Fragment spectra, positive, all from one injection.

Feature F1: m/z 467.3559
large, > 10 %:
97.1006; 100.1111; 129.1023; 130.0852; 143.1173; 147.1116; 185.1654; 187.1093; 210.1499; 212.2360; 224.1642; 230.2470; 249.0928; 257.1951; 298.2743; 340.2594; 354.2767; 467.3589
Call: Small ions: 100.1111 C6H14N+, 97.1006 C7H13+. tR 508 s.

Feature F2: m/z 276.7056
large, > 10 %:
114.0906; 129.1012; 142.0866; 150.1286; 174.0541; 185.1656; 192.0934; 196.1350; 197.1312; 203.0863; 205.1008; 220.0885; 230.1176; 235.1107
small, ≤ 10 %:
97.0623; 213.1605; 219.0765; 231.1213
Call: Not annotated. tR 510 s.

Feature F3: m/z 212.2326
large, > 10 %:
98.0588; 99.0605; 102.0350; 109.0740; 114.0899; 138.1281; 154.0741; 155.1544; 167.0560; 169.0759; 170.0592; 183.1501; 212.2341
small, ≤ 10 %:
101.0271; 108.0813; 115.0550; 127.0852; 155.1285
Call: No annotation. tR 513 s.

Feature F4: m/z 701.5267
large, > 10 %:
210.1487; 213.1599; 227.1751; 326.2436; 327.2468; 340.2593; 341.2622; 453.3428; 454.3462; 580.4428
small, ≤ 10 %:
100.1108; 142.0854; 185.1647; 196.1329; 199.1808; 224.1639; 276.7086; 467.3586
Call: [M+H]+ of C39H68N6O5; probably Rhabdopeptide 700.5, CNC(C(=O)N(C)C(CC(C)C)C(=O)N(C)C(C(=O)N(C)C(C(=O)N(C)C(C(=O)NCCc1ccccc1)C(C)C)C(C)C)C(C)C)C(C)C or a near isomer. tR 514 s.
Peak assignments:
- m/z 100.1108 C6H14N+
- m/z 142.0854 C7H12NO2+
- m/z 185.1647 C10H21N2O+
- m/z 196.1329 C11H18NO2+
- m/z 199.1808 C11H23N2O+
- m/z 210.1487 C12H20NO2+
- m/z 213.1599 C11H21N2O2+
- m/z 224.1639 C13H22NO2+
- m/z 227.1751 C12H23N2O2+

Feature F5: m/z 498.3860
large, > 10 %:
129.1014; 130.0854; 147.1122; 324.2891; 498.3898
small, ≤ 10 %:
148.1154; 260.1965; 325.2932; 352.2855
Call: Likely formula C27H51N3O5 ([M+H]+, ion C27H52N3O5+). tR 518 s.
Peak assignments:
- m/z 130.0854 C6H12NO2+
- m/z 147.1122 C6H15N2O2+
- m/z 324.2891 C20H38NO2+
- m/z 498.3898 C27H52N3O5+ (precursor)

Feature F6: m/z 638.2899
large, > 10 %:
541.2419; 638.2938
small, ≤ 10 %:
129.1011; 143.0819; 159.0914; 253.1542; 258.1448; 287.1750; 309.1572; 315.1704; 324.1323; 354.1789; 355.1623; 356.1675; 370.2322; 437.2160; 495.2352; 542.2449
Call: Ion formula probably C34H41N5NaO6+. tR 518 s.
Peak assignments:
- m/z 159.0914 C10H11N2+
- m/z 638.2938 C34H41N5NaO6+ (precursor)

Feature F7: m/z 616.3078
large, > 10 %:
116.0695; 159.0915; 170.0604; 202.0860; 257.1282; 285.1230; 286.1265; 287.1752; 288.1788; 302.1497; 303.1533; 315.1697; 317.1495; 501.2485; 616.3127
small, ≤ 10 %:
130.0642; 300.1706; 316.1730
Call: Likely formula C34H41N5O6 ([M+H]+, ion C34H42N5O6+). Likely class: Peptidomimetics. tR 519 s.
Peak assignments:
- m/z 116.0695 C5H10NO2+
- m/z 130.0642 C9H8N+
- m/z 159.0915 C10H11N2+
- m/z 170.0604 C11H8NO+
- m/z 202.0860 C12H12NO2+
- m/z 501.2485 C29H33N4O4+
- m/z 616.3127 C34H42N5O6+ (precursor)

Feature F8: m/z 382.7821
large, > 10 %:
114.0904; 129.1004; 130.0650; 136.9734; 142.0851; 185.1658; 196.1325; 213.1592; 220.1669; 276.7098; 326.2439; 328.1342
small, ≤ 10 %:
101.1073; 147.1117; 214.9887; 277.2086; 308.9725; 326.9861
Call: Small ions: 101.1073 C5H13N2+. tR 520 s.

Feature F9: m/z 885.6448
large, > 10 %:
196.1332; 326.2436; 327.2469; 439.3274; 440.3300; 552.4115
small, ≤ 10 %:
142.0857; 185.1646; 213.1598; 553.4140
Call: Likely formula C48H84N8O7 ([M+H]+, ion C48H85N8O7+). tR 521 s.
Peak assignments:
- m/z 142.0857 C7H12NO2+
- m/z 185.1646 C10H21N2O+
- m/z 196.1332 C11H18NO2+
- m/z 213.1598 C11H21N2O2+
Ranked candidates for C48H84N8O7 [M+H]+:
- CNC(C(=O)NC(C(=O)N(C)C(C(=O)N(C)C(C(=O)NC(C(=O)N(C)C(C(=O)N(C)C(C(=O)NCCc1ccccc1)C(C)C)C(C)C)C(C)C)C(C)C)C(C)C)C(C)C)C(C)C 19%
- CNC(C(=O)NC(C(=O)N(C)C(C(=O)N(C)C(C(=O)N(C)C(C(=O)NC(C(=O)N(C)C(C(=O)NCCc1ccccc1)C(C)C)C(C)C)C(C)C)C(C)C)C(C)C)C(C)C)C(C)C (in silico) 16%
- other 65%

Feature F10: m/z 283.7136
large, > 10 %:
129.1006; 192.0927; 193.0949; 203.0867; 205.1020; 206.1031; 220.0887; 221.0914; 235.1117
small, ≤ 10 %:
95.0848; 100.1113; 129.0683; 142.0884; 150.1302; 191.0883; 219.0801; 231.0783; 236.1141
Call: Not annotated. tR 528 s.

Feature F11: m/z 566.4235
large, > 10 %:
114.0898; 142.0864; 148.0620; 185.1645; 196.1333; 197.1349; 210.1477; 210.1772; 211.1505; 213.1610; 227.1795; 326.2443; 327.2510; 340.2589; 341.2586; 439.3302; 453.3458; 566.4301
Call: Ion formula probably C30H56N5O5+. tR 529 s.
Peak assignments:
- m/z 114.0898 C6H12NO+
- m/z 142.0864 C7H12NO2+
- m/z 148.0620 C6H6N5+
- m/z 185.1645 C10H21N2O+
- m/z 196.1333 C11H18NO2+
- m/z 210.1477 C12H20NO2+
- m/z 227.1795 C17H23+
- m/z 326.2443 C17H32N3O3+
- m/z 327.2510 C19H35O4+
- m/z 340.2589 C18H34N3O3+
- m/z 566.4301 C30H56N5O5+ (precursor)

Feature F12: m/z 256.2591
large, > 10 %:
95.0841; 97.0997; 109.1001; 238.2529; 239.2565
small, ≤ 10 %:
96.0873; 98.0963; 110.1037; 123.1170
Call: Small ions: 97.0997 C7H13+. Formula candidates: C16H34NO+ (82% of fragment height). tR 531 s.

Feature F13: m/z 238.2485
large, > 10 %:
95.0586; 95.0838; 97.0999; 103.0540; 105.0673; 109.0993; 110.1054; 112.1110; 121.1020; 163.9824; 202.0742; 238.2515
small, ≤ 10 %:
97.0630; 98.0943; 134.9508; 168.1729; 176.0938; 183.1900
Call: Likely formula C16H31N ([M+H]+, ion C16H32N+). This scan alone may not settle the call. tR 532 s.
Peak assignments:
- m/z 95.0838 C7H11+
- m/z 97.0999 C7H13+
- m/z 98.0943 C6H12N+
- m/z 109.0993 C8H13+
- m/z 112.1110 C7H14N+
- m/z 121.1020 C9H13+
- m/z 168.1729 C11H22N+ loss of C5H10
- m/z 238.2515 C16H32N+ (precursor)

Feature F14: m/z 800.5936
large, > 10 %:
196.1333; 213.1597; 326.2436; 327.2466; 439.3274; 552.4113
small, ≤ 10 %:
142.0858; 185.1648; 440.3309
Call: Likely formula C44H77N7O6 ([M+H]+, ion C44H78N7O6+). Likely class: Carboxylic acids and derivatives. tR 533 s.
Peak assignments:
- m/z 142.0858 C7H12NO2+
- m/z 185.1648 C10H21N2O+
- m/z 196.1333 C11H18NO2+
- m/z 213.1597 C11H21N2O2+
Ranked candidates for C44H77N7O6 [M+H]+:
- CNC(C(=O)NC(C(=O)N(C)C(C(=O)N(C)C(C(=O)N(C)C(C(=O)N(C)C(CC(C)C)C(=O)NCCc1ccccc1)C(C)C)C(C)C)C(C)C)C(C)C)C(C)C (in silico) 12%
- Rhabdopeptide 5, CNC(CC(C)C)C(=O)N(C)C(C(=O)NC(C(=O)N(C)C(C(=O)N(C)C(C(=O)N(C)C(C(=O)NCCc1ccccc1)C(C)C)C(C)C)C(C)C)C(C)C)C(C)C 6%
- other 82%

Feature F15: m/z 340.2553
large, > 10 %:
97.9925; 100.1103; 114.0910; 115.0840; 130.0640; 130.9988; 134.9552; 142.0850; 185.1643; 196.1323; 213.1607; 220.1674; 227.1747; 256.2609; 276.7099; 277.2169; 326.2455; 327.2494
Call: Small ions: 115.0840 C5H11N2O+, 100.1103 C6H14N+. Formula candidates: C18H34N3O3+ (80% of fragment height). tR 533 s.

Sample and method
Sample origin: Photorhabdus or Xenorhabdus
Mass spectrometer: impact
Preparation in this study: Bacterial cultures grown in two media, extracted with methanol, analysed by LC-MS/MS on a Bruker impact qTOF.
Material: bacterial culture extract
Extract: methanol
Method: Bruker impact qTOF LC-MS/MS
Study: PhotoXeno Thai screen
Tags: Thailand, Bacteria, Xenorhabdus, Photorhabdus
Repository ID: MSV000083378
